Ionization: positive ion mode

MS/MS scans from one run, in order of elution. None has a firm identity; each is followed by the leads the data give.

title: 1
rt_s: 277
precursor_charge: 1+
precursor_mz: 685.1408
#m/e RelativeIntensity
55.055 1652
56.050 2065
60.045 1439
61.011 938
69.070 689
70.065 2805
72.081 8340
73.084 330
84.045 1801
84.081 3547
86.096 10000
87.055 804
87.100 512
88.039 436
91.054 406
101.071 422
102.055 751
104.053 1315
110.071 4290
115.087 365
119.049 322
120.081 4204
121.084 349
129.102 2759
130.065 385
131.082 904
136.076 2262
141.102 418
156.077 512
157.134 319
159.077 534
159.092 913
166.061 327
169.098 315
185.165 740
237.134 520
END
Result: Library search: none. Formula: undetermined. By mass alone: 159.092 C10H11N2+, 159.077 C6H11N2O3+, 156.077 C6H10N3O2+, 136.076 C8H10NO+, 131.082 C5H11N2O2+, 129.102 C6H13N2O+, 120.081 C8H10N+, 110.071 C5H8N3+, 102.055 C4H8NO2+, 87.055 C3H7N2O+, 86.096 C5H12N+, 84.081 C5H10N+, 84.045 C4H6NO+, 72.081 C4H10N+, 70.065 C4H8N+, 69.070 C5H9+, 60.045 C2H6NO+, 56.050 C3H6N+, 55.055 C4H7+. Possible markers: 136.076 (tyrosine immonium), 120.081 (phenylalanine immonium), 110.071 (histidine immonium).

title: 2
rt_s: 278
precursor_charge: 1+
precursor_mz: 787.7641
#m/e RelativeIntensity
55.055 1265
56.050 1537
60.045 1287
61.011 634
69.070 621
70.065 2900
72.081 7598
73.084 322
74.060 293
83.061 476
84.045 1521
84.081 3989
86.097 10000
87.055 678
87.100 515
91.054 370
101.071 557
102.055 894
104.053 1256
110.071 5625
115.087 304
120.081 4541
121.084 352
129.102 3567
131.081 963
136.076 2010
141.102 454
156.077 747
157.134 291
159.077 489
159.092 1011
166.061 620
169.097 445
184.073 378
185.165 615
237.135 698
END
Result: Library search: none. Formula: undetermined. By mass alone: 159.092 C10H11N2+, 156.077 C6H10N3O2+, 136.076 C8H10NO+, 131.081 C5H11N2O2+, 129.102 C6H13N2O+, 120.081 C8H10N+, 110.071 C5H8N3+, 102.055 C4H8NO2+, 101.071 C4H9N2O+, 87.055 C3H7N2O+, 86.097 C5H12N+, 84.081 C5H10N+, 84.045 C4H6NO+, 72.081 C4H10N+, 70.065 C4H8N+, 69.070 C5H9+, 60.045 C2H6NO+, 56.050 C3H6N+, 55.055 C4H7+. Possible markers: 136.076 (tyrosine immonium), 120.081 (phenylalanine immonium), 110.071 (histidine immonium).

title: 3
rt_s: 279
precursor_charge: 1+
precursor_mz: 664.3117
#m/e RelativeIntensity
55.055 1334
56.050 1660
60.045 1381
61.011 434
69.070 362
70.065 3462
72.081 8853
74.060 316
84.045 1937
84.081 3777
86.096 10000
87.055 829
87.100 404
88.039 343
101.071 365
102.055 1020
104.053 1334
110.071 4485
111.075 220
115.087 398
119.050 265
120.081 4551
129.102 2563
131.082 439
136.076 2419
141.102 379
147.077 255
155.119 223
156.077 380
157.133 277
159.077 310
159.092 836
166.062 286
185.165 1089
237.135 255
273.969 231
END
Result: Best ion formula, uncertain: C33H42N7O8+. The call may need more than this one scan.
Fragment ions: 55.055: C4H7+ | 56.050: C3H6N+ | 60.045: C2H6NO+ | 70.065: C4H8N+ | 72.081: C4H10N+ | 84.045: C4H6NO+ | 84.081: C5H10N+ | 86.096: C5H12N+ | 87.055: C3H7N2O+ | 102.055: C4H8NO2+ | 110.071: C5H8N3+ | 120.081: C8H10N+ | 129.102: C6H13N2O+ | 131.082: C5H11N2O2+ | 136.076: C8H10NO+ | 159.092: C10H11N2+ | 185.165: C10H21N2O+
Possible structures for C33H41N7O8 [M+H]+ (probability): CC(O)C(N)C(=O)NC(Cc1ccc(O)cc1)C(=O)NC(Cc1ccccc1)C(=O)N1CCCC1C(=O)NC(Cc1cnc[nH]1)C(=O)O (in silico): 11% | not listed: 89%

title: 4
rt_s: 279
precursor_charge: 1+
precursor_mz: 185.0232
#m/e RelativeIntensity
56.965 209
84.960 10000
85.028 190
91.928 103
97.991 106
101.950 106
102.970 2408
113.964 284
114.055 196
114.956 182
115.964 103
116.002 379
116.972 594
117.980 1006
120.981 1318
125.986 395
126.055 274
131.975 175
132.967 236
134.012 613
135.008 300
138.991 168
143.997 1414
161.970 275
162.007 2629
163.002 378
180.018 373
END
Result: Likely calcium adduct ion: CaC5H9N2O3+.

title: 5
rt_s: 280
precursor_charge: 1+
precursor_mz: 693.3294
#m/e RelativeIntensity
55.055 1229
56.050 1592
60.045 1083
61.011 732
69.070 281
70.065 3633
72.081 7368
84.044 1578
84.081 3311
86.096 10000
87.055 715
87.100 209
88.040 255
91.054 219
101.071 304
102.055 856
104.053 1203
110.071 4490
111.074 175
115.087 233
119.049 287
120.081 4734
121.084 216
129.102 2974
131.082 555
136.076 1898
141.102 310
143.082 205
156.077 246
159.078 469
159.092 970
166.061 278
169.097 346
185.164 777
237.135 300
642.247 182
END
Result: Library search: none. Ranked ion formulas (unconfirmed): C28H49N6O14+ (91% of fragment height). By mass alone: 159.092 C10H11N2+, 136.076 C8H10NO+, 131.082 C5H11N2O2+, 129.102 C6H13N2O+, 120.081 C8H10N+, 110.071 C5H8N3+, 102.055 C4H8NO2+, 87.055 C3H7N2O+, 86.096 C5H12N+, 84.081 C5H10N+, 84.044 C4H6NO+, 72.081 C4H10N+, 70.065 C4H8N+, 60.045 C2H6NO+, 56.050 C3H6N+, 55.055 C4H7+. Possible markers: 136.076 (tyrosine immonium), 120.081 (phenylalanine immonium), 110.071 (histidine immonium).

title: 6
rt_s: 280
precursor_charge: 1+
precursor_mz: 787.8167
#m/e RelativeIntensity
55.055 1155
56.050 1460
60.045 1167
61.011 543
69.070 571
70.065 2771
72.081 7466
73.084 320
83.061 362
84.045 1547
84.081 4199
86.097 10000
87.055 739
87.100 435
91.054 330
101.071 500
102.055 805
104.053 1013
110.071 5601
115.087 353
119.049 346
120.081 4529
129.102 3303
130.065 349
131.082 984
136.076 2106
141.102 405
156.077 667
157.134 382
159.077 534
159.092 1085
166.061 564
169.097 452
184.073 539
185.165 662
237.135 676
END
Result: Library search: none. Formula: undetermined. By mass alone: 159.092 C10H11N2+, 159.077 C6H11N2O3+, 156.077 C6H10N3O2+, 136.076 C8H10NO+, 131.082 C5H11N2O2+, 129.102 C6H13N2O+, 120.081 C8H10N+, 110.071 C5H8N3+, 102.055 C4H8NO2+, 101.071 C4H9N2O+, 87.055 C3H7N2O+, 86.097 C5H12N+, 84.081 C5H10N+, 84.045 C4H6NO+, 72.081 C4H10N+, 70.065 C4H8N+, 69.070 C5H9+, 60.045 C2H6NO+, 56.050 C3H6N+, 55.055 C4H7+. Possible markers: 136.076 (tyrosine immonium), 120.081 (phenylalanine immonium), 110.071 (histidine immonium).

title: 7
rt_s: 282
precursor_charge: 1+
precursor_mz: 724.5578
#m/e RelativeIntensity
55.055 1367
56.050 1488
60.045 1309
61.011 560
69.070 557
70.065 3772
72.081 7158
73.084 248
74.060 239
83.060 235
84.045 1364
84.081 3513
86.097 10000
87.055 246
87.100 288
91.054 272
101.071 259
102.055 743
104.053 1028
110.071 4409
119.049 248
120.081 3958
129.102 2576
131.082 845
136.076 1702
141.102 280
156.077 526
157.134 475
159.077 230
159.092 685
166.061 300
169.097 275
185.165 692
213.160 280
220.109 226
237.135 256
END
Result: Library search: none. Formula: undetermined. By mass alone: 159.092 C10H11N2+, 156.077 C6H10N3O2+, 136.076 C8H10NO+, 131.082 C5H11N2O2+, 129.102 C6H13N2O+, 120.081 C8H10N+, 110.071 C5H8N3+, 102.055 C4H8NO2+, 86.097 C5H12N+, 84.081 C5H10N+, 84.045 C4H6NO+, 72.081 C4H10N+, 70.065 C4H8N+, 69.070 C5H9+, 60.045 C2H6NO+, 56.050 C3H6N+, 55.055 C4H7+. Possible markers: 136.076 (tyrosine immonium), 120.081 (phenylalanine immonium), 110.071 (histidine immonium).

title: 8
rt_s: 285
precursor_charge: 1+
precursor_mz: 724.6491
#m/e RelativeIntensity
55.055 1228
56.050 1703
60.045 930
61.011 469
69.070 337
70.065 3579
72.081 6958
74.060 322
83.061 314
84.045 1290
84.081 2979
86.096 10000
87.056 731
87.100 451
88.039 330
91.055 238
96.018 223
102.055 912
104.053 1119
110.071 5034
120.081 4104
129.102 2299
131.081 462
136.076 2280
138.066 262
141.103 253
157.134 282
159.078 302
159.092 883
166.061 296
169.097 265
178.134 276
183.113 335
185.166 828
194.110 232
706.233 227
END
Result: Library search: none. Formula: undetermined. By mass alone: 159.092 C10H11N2+, 136.076 C8H10NO+, 129.102 C6H13N2O+, 120.081 C8H10N+, 110.071 C5H8N3+, 102.055 C4H8NO2+, 87.056 C3H7N2O+, 86.096 C5H12N+, 84.081 C5H10N+, 84.045 C4H6NO+, 72.081 C4H10N+, 70.065 C4H8N+, 60.045 C2H6NO+, 56.050 C3H6N+, 55.055 C4H7+. Possible markers: 136.076 (tyrosine immonium), 120.081 (phenylalanine immonium), 110.071 (histidine immonium).

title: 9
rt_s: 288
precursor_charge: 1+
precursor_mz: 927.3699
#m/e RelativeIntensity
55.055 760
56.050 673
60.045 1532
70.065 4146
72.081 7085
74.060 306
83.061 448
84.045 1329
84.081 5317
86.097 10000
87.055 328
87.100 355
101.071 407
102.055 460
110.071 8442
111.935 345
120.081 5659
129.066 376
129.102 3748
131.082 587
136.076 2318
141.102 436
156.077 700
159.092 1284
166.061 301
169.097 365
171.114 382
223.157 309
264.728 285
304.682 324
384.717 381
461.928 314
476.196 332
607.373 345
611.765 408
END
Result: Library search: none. Formula: undetermined. By mass alone: 159.092 C10H11N2+, 136.076 C8H10NO+, 131.082 C5H11N2O2+, 129.102 C6H13N2O+, 120.081 C8H10N+, 110.071 C5H8N3+, 86.097 C5H12N+, 84.081 C5H10N+, 84.045 C4H6NO+, 72.081 C4H10N+, 70.065 C4H8N+, 60.045 C2H6NO+, 56.050 C3H6N+, 55.055 C4H7+. Possible markers: 136.076 (tyrosine immonium), 120.081 (phenylalanine immonium), 110.071 (histidine immonium).

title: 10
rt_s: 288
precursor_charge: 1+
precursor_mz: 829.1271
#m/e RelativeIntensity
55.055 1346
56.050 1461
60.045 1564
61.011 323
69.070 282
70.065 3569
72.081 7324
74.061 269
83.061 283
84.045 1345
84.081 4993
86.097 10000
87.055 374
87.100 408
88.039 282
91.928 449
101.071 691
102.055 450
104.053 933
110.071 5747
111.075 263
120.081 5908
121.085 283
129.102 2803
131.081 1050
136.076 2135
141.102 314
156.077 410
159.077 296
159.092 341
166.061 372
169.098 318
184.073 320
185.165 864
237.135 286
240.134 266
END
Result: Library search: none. Formula: undetermined. By mass alone: 136.076 C8H10NO+, 131.081 C5H11N2O2+, 129.102 C6H13N2O+, 120.081 C8H10N+, 110.071 C5H8N3+, 101.071 C4H9N2O+, 86.097 C5H12N+, 84.081 C5H10N+, 84.045 C4H6NO+, 72.081 C4H10N+, 70.065 C4H8N+, 60.045 C2H6NO+, 56.050 C3H6N+, 55.055 C4H7+. Possible markers: 136.076 (tyrosine immonium), 120.081 (phenylalanine immonium), 110.071 (histidine immonium).

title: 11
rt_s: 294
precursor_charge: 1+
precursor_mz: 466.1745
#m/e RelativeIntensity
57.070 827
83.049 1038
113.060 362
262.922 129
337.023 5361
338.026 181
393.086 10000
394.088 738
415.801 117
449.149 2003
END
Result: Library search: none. Ranked ion formulas (unconfirmed): C28H24N3O4+ (83% of fragment height). Precursor loses NH3 to 449.149. By mass alone: 83.049 C5H7O+, 57.070 C4H9+.

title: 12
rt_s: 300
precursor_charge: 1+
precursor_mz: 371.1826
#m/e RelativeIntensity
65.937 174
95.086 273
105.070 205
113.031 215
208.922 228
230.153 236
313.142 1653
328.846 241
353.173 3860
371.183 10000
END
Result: C20H28NaO5+; most likely C20H28O5 as [M+Na]+. No structure assigned.
Fragment ions: 95.086: C7H11+ | 105.070: C8H9+ | 313.142: C17H22NaO4+ (loss of C3H6O) | 353.173: C20H26NaO4+ (loss of H2O) | 371.183: C20H28NaO5+ (precursor)

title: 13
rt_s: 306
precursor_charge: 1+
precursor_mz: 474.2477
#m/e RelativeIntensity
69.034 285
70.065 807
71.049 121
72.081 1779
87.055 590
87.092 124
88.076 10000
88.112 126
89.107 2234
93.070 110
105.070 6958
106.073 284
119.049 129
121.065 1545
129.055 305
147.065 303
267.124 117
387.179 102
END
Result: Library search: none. Formula: undetermined. By mass alone: 121.065 C8H9O+, 105.070 C8H9+, 89.107 C4H13N2+, 88.076 C4H10NO+, 87.055 C3H7N2O+, 72.081 C4H10N+, 70.065 C4H8N+.

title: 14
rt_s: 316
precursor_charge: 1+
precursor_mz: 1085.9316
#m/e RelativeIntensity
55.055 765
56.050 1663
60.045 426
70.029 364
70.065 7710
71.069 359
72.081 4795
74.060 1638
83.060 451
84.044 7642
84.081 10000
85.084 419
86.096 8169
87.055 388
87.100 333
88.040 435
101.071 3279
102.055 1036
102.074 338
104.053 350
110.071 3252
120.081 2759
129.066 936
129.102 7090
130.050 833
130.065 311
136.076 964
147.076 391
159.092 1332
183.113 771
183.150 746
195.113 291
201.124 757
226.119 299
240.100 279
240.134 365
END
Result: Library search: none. Formula: undetermined. By mass alone: 159.092 C10H11N2+, 136.076 C8H10NO+, 130.050 C5H8NO3+, 129.102 C6H13N2O+, 129.066 C5H9N2O2+, 120.081 C8H10N+, 110.071 C5H8N3+, 102.055 C4H8NO2+, 101.071 C4H9N2O+, 86.096 C5H12N+, 84.081 C5H10N+, 84.044 C4H6NO+, 74.060 C3H8NO+, 72.081 C4H10N+, 70.065 C4H8N+, 56.050 C3H6N+, 55.055 C4H7+. Possible markers: 120.081 (phenylalanine immonium), 110.071 (histidine immonium), 86.096 (leucine or isoleucine immonium).

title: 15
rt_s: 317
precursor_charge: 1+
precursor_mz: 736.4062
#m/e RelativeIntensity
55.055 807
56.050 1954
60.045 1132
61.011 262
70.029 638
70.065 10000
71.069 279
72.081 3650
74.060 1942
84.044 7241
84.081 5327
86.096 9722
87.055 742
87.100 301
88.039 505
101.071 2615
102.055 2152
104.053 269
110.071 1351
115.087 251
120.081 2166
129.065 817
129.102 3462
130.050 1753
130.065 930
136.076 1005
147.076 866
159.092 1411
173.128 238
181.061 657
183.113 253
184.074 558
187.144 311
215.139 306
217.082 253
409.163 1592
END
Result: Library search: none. Formula: undetermined. By mass alone: 159.092 C10H11N2+, 147.076 C5H11N2O3+, 136.076 C8H10NO+, 130.065 C9H8N+, 130.050 C5H8NO3+, 129.102 C6H13N2O+, 129.065 C5H9N2O2+, 120.081 C8H10N+, 110.071 C5H8N3+, 102.055 C4H8NO2+, 101.071 C4H9N2O+, 88.039 C3H6NO2+, 87.055 C3H7N2O+, 86.096 C5H12N+, 84.081 C5H10N+, 84.044 C4H6NO+, 74.060 C3H8NO+, 72.081 C4H10N+, 70.065 C4H8N+, 70.029 C3H4NO+, 60.045 C2H6NO+, 56.050 C3H6N+, 55.055 C4H7+. Possible markers: 120.081 (phenylalanine immonium), 84.081 (lysine or pipecolate immonium), 84.044 (glutamate or glutamine fragment).

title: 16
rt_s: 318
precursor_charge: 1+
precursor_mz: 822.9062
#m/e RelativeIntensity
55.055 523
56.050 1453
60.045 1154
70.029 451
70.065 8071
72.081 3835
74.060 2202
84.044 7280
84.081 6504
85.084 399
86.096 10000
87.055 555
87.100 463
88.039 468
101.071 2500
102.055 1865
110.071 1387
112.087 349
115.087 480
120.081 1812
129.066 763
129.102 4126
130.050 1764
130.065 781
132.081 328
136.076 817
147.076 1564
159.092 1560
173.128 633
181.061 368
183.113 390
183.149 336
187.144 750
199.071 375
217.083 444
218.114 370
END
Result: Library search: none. Formula: undetermined. By mass alone: 173.128 C8H17N2O2+, 159.092 C10H11N2+, 147.076 C5H11N2O3+, 136.076 C8H10NO+, 130.065 C9H8N+, 130.050 C5H8NO3+, 129.102 C6H13N2O+, 129.066 C5H9N2O2+, 120.081 C8H10N+, 110.071 C5H8N3+, 102.055 C4H8NO2+, 101.071 C4H9N2O+, 87.055 C3H7N2O+, 86.096 C5H12N+, 84.081 C5H10N+, 84.044 C4H6NO+, 74.060 C3H8NO+, 72.081 C4H10N+, 70.065 C4H8N+, 60.045 C2H6NO+, 56.050 C3H6N+, 55.055 C4H7+. Possible markers: 159.092 (tryptophan immonium), 120.081 (phenylalanine immonium), 86.096 (leucine or isoleucine immonium).
